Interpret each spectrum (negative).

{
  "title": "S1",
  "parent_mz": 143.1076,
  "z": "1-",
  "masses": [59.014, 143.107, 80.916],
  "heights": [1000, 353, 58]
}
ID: C8H15O2-; most likely C8H16O2 as [M-H]-. No structure assigned. Retention 801 s. Collision energy 35.
Fragment ions: 59.014 C2H3O2- (C6H12 lost); 143.107 precursor
Structure candidates for C8H16O2 [M-H]-, most likely first: Hexyl acetate, CCCCCCOC(C)=O (0.25); not listed (0.75)

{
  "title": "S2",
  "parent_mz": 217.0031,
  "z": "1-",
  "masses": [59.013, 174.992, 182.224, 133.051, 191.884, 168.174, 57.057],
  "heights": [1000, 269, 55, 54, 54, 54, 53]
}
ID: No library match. No confident formula. Losses from the precursor: C2H2O to 174.992. Retention 801 s. Collision energy 35.

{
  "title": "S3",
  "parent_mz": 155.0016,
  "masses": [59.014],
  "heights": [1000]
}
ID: Best ion formula, uncertain: C3H7O5S-. The call may need more than this one scan. Retention 801 s. Collision energy 35.
Fragment ions: 59.014 C2H3O2- (CH4O3S lost)
Structure candidates for C3H8O5S [M-H]-, most likely first: LLQ, O=S(=O)(O)CC(O)CO (0.39); not listed (0.61)

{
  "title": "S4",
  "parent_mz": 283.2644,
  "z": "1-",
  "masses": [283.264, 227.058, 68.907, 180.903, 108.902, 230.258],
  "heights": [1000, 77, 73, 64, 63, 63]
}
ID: Best ion formula, uncertain: C18H35O2-. This scan alone may not settle the call. Retention 801 s. Collision energy 35.

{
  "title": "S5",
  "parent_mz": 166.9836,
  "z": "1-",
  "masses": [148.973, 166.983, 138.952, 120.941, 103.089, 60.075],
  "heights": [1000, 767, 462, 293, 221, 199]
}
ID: Reads as inorganic or metal-containing ion. Retention 801 s. Collision energy 35.

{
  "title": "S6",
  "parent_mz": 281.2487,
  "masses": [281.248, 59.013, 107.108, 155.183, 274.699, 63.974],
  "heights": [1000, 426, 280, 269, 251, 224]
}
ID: Best ion formula, uncertain: C18H33O2-. Retention 802 s. Collision energy 35.

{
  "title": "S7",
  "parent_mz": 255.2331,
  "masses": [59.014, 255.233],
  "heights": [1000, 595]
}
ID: C16H31O2-; most likely C16H32O2 as [M-H]-. No structure assigned. Retention 803 s. Collision energy 35.
Fragment ions: 59.014 C2H3O2-; 255.233 precursor
Structure candidates for C16H32O2 [M-H]-, most likely first: Tetradecyl acetate, CCCCCCCCCCCCCCOC(C)=O (0.25); tetradecan-2-yl acetate, CCCCCCCCCCCCC(C)OC(C)=O (0.05); tetradecan-7-yl acetate, CCCCCCCC(CCCCCC)OC(C)=O (0.04); not listed (0.66)

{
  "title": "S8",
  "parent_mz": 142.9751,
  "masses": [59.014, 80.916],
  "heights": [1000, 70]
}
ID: Best ion formula, uncertain: C2H4ClO5-. Another ion of the same compound would help confirm this. The spectrum may be mixed. Retention 803 s. Collision energy 35.

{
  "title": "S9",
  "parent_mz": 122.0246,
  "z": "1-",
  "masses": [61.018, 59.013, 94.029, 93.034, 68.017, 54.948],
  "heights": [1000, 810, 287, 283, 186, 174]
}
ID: C6H4NO2-; most likely C6H5NO2 as [M-H]-. No structure assigned. Retention 803 s. Collision energy 35.

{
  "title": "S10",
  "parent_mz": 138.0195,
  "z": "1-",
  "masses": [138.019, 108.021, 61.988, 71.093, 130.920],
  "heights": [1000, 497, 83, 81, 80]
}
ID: Composition C6H4NO3-; not identified further. Retention 804 s. Collision energy 35.

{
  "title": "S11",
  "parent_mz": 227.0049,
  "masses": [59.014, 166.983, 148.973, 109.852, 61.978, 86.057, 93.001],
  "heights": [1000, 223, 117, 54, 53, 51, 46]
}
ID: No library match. Formula candidates: C8H8N2O2PS-, score 0.11; C6H11O5S2-, score 0.10. Losses from the precursor: C2H4O2 to 166.983. Retention 805 s. Collision energy 35.

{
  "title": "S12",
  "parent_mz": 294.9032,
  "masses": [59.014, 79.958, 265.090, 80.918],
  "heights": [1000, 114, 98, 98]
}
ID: Likely salt cluster ion: C4H6O8ClK2-. This scan alone may not settle the call. Retention 805 s. Collision energy 35.

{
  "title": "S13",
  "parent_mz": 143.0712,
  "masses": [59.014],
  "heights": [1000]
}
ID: C7H11O3-; most likely C7H12O3 as [M-H]-. No structure assigned. The spectrum may be mixed. Retention 805 s. Collision energy 35.
Fragment ions: 59.014 C2H3O2- (C5H8O lost)

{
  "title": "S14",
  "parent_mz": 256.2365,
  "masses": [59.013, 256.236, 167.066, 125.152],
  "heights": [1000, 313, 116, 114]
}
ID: C16H31O2-; most likely C16H32O2 as [M-H]-. No structure assigned. What was isolated is the M+1 isotope of that ion. Retention 806 s. Collision energy 35.

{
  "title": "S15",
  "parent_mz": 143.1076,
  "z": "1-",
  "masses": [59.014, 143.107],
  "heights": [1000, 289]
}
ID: C8H15O2-; most likely C8H16O2 as [M-H]-. No structure assigned. Retention 806 s. Collision energy 35.
Fragment ions: 59.014 C2H3O2- (C6H12 lost); 143.107 precursor
Structure candidates for C8H16O2 [M-H]-, most likely first: Hexyl acetate, CCCCCCOC(C)=O (0.25); not listed (0.75)

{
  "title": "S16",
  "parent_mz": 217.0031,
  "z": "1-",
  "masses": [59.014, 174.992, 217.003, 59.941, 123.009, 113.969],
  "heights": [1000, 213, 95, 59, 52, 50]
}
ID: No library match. Formula candidates: C4H11O6P2-, score 0.19. Losses from the precursor: C2H2O to 174.992. Retention 806 s. Collision energy 35.

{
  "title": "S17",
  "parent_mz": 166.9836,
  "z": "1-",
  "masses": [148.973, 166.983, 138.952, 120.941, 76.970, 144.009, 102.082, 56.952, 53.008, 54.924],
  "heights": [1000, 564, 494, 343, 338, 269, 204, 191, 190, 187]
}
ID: Reads as inorganic or metal-containing ion. Retention 806 s. Collision energy 35.

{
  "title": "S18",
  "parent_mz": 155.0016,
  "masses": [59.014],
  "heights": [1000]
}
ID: Best ion formula, uncertain: C3H7O5S-. The call may need more than this one scan. Retention 807 s. Collision energy 35.
Fragment ions: 59.014 C2H3O2- (CH4O3S lost)
Structure candidates for C3H8O5S [M-H]-, most likely first: LLQ, O=S(=O)(O)CC(O)CO (0.45); 2,2-dihydroxypropane-1-sulfonic acid, CC(O)(O)CS(=O)(=O)O (0.03); not listed (0.52)

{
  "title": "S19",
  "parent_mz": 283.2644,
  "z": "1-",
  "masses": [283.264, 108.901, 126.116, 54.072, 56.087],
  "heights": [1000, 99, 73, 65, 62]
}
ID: Best ion formula, uncertain: C18H35O2-. Retention 807 s. Collision energy 35.

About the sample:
Species: Vibrio cholerae
MS platform: Thermo Fusion Orbitrap
Strain: N16961 background
Material: bacterial cells
Method: hilic neg
This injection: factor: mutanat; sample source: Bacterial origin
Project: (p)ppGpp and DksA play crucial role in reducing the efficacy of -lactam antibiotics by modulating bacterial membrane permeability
